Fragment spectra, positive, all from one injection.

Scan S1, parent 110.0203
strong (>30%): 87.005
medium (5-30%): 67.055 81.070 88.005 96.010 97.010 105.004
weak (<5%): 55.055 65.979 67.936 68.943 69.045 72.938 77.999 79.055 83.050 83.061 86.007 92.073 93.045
Probably not a sample metabolite as such: magnesium adduct ion, MgC2H4N3O+. This scan alone may not settle the call. (p = 0.89). tR 329 s.

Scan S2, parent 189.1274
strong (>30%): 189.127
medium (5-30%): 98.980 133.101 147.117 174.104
Tentative composition C13H17O+. (p = 0.75). tR 328 s.
Fragment ions: 133.101 = C10H13+ (C3H4O lost) | 147.117 = C11H15+ (C2H2O lost) | 174.104 = C12H14O+• | 189.127 = precursor

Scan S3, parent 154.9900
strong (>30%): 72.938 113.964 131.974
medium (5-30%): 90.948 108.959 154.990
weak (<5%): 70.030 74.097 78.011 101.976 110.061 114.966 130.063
Likely inorganic or metal-containing ion. (p = 0.80). tR 332 s.

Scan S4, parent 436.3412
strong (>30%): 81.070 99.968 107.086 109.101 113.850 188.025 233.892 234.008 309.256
Tentative composition C26H46NO4+. tR 325 s.

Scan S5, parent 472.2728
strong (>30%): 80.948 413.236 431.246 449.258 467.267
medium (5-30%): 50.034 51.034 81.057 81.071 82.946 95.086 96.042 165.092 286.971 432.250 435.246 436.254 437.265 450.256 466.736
Losses from the precursor: 2 H2O to 436.254. By mass alone: 95.086 C7H11+. tR 323 s.

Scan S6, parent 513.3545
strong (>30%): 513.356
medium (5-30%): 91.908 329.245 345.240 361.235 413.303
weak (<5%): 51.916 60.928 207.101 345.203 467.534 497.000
C30H50NaO5+; most likely C30H50O5 as [M+Na]+. No structure assigned. (p = 0.70). tR 327 s.
Fragment ions: 329.245 = C20H34NaO2+ | 345.240 = C20H34NaO3+ | 361.235 = C20H34NaO4+ | 413.303 = C25H42NaO3+ | 513.356 = precursor

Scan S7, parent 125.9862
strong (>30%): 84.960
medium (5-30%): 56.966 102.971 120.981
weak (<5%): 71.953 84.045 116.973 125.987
Probably not a sample metabolite as such: calcium adduct ion, CaC3H4NO2+. (p = 0.65). tR 327 s.

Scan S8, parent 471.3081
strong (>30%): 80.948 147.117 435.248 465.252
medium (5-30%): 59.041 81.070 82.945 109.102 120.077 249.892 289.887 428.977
By mass alone: 147.117 C11H15+, 109.102 C8H13+, 81.070 C6H9+. tR 329 s.

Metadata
Organism: Rattus norvegicus
Instrument: Q Exactive
Latitude and longitude as deposited: 42.06 N, 87.67 W
Sleep: ad libitum
Material: feces
Time: time point 4
Strain: Sprague Dawley
Treatment: control diet
Extract: methanol-water methanol-water (1:1)
Method: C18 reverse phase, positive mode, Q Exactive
Project: ONR Primary - Stool and Plasma
